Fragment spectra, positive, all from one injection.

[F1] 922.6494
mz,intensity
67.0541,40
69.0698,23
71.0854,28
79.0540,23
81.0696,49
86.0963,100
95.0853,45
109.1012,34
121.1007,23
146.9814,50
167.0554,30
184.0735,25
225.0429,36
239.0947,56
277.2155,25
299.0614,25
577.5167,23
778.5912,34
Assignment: Low-mass fragments fit 109.1012 C8H13+, 95.0853 C7H11+, 86.0963 C5H12N+, 81.0696 C6H9+, 67.0541 C5H7+. CE 27.5.

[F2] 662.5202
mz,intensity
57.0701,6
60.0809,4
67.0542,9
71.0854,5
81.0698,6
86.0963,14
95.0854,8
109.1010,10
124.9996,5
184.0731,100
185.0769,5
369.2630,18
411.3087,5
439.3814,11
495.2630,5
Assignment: Low-mass fragments fit 109.1010 C8H13+, 95.0854 C7H11+, 86.0963 C5H12N+, 81.0698 C6H9+, 67.0542 C5H7+. CE 27.5.

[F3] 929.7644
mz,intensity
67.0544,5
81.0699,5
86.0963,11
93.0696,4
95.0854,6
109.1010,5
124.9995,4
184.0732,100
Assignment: Low-mass fragments fit 95.0854 C7H11+, 86.0963 C5H12N+, 81.0699 C6H9+, 67.0544 C5H7+. CE 27.5.
